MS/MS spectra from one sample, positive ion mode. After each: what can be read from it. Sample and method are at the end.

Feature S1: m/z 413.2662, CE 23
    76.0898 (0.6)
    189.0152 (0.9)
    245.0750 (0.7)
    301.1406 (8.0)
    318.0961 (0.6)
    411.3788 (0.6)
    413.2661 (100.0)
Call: Tentatively Dioctyl Phthalate, CCCCCCCCOC(=O)c1ccccc1C(=O)OCCCCCCCC or a related isomer (C24H38O4, [M+Na]+). Class: Benzene and substituted derivatives. Retention 16.2 min.
Peak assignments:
- m/z 189.0152 C8H6NaO4+
- m/z 301.1406 C16H22NaO4+
- m/z 413.2661 C24H38NaO4+ (precursor)
Structure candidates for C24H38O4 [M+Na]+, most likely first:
- Dioctyl Phthalate, CCCCCCCCOC(=O)c1ccccc1C(=O)OCCCCCCCC: 0.61
- Diisooctyl phthalate, CC(C)CCCCCOC(=O)c1ccccc1C(=O)OCCCCCC(C)C: 0.20
- something else: 0.19

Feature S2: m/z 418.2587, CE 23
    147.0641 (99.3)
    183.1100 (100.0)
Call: Ion formula probably C24H36NO5+. A better scan would help confirm this. Retention 16.2 min.

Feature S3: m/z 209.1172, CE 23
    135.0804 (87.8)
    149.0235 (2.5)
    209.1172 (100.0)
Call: Ion C12H17O3+, likely [M+H]+ of C12H16O3; structure open. Retention 16.2 min.
Peak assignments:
- m/z 135.0804 C9H11O+ (C3H6O2 lost)
- m/z 209.1172 C12H17O3+ (precursor)

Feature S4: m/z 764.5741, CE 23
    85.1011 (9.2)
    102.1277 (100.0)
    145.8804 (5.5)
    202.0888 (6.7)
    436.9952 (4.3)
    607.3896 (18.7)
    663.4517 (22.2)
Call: Formula: undetermined. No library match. Retention 16.2 min.

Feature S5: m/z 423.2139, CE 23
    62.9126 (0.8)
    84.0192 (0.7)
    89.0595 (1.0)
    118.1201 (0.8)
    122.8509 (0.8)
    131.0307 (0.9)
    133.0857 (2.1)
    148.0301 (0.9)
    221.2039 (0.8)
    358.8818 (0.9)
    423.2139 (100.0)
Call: Ion formula probably C24H32NaO5+. Another ion of the same compound would help confirm this. Retention 16.2 min.
Peak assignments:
- m/z 131.0307 C3H8NaO4+
- m/z 423.2139 C24H32NaO5+ (precursor)

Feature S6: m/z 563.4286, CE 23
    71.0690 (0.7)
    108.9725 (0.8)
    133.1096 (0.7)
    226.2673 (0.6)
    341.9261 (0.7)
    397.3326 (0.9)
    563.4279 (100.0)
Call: Ion formula probably C32H60NaO6+. A better scan would help confirm this. Retention 16.2 min.

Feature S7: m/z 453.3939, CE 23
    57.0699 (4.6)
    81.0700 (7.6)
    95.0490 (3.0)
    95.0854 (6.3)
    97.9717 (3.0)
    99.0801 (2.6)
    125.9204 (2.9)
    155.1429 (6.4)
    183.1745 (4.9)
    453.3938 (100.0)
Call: Tentatively CC(C)CCCCCCCCCCOC(=O)C1CCCCC1C(=O)OCCCCC(C)C or a related isomer (C28H52O4, [M+H]+). The spectrum may be mixed. Retention 16.2 min.
Peak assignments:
- m/z 57.0699 C4H9+
- m/z 81.0700 C6H9+
- m/z 95.0490 C6H7O+
- m/z 95.0854 C7H11+
- m/z 99.0801 C6H11O+
- m/z 155.1429 C10H19O+
- m/z 183.1745 C12H23O+
- m/z 453.3938 C28H53O4+ (precursor)
Structure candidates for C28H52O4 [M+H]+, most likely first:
- CC(C)CCCCCCCCCCOC(=O)C1CCCCC1C(=O)OCCCCC(C)C: 0.57
- something else: 0.43

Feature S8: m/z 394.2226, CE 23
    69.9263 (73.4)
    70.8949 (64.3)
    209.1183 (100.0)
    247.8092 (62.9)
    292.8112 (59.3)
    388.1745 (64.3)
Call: Ion formula probably C21H32NO6+. Another ion of the same compound would help confirm this. Retention 16.2 min.

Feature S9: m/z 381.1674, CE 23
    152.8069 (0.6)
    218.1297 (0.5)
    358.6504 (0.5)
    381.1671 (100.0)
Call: Ion formula probably C21H26NaO5+. Another ion of the same compound would help confirm this. Retention 16.2 min.

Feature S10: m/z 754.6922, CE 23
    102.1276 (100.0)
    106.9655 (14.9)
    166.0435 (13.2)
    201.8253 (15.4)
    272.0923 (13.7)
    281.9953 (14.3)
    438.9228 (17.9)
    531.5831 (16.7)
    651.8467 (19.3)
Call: Ion formula probably C46H92NO6+. Retention 16.2 min.

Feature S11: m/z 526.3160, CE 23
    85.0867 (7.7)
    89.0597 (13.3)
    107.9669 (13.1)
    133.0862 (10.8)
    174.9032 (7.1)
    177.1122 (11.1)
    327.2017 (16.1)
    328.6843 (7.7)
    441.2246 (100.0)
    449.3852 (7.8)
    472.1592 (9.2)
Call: Formula: undetermined. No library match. Retention 16.2 min.

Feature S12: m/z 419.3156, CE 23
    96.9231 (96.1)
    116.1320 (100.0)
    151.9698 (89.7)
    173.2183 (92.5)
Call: Ion formula probably C26H43O4+. Some main peaks are unassigned, so the spectrum may be mixed. The spectrum may be mixed. Retention 16.2 min.

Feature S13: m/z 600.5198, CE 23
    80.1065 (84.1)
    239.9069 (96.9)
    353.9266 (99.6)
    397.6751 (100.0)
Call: Likely inorganic or metal-containing ion. Retention 16.2 min.

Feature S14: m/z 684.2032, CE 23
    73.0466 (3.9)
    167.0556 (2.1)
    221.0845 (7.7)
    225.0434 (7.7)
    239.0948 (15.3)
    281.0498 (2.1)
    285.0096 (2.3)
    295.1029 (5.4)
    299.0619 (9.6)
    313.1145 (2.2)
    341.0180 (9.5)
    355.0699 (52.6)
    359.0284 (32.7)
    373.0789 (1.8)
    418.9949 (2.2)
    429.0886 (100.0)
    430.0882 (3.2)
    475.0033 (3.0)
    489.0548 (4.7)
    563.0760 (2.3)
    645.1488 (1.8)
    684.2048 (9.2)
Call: Likely siloxane background ion. Retention 16.2 min.

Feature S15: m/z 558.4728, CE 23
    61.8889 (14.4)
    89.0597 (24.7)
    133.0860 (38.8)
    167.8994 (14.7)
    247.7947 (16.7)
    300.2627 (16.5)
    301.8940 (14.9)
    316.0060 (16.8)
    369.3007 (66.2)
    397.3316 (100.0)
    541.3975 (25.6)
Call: Ion formula probably C32H64NO6+. Retention 16.2 min.
Peak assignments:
- m/z 369.3007 C22H41O4+
- m/z 397.3316 C24H45O4+

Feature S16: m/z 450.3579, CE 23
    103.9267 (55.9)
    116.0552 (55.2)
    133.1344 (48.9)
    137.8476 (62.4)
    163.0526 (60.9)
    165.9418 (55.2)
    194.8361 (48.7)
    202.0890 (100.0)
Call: Ion formula probably C27H48NO4+. A better scan would help confirm this. Some main peaks are unassigned, so the spectrum may be mixed. Retention 16.2 min.

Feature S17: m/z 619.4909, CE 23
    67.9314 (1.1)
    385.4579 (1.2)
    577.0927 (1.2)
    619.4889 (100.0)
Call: The ion is C36H68NaO6+. Another ion of the same compound would help confirm this. Retention 16.2 min.

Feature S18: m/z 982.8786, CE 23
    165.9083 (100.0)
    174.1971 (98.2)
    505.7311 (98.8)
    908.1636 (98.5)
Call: Ion formula probably C63H116NO6+. A better scan would help confirm this. Some main peaks are unassigned, so the spectrum may be mixed. Retention 16.2 min.

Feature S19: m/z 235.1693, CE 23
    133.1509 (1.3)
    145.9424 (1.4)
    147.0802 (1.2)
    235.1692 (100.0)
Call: Ion formula probably C15H23O2+. Retention 16.2 min.

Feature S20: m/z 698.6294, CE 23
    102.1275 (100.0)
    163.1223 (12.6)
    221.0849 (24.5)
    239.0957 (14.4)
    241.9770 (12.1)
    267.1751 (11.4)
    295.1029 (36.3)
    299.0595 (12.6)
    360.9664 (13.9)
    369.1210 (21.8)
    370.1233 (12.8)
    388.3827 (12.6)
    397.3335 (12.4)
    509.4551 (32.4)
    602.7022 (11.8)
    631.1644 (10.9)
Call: The ion is C42H84NO6+. A better scan would help confirm this. Retention 16.2 min.

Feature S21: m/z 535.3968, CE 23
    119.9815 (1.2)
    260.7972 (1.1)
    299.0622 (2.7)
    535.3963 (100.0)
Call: The ion is C30H56NaO6+. Another ion of the same compound would help confirm this. Retention 16.3 min.

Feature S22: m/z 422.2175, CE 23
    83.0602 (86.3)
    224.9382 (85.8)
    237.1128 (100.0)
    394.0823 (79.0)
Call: The ion is C22H32NO7+. Retention 16.3 min.

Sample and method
Organism: Homo sapiens
Mass spectrometer: Thermo Orbitrap Exploris 240
Time: 72 hours post infection
Treatment: mock infection
Strain: HFF-hTERT fibroblasts
Material: cultured fibroblast cells
Sample: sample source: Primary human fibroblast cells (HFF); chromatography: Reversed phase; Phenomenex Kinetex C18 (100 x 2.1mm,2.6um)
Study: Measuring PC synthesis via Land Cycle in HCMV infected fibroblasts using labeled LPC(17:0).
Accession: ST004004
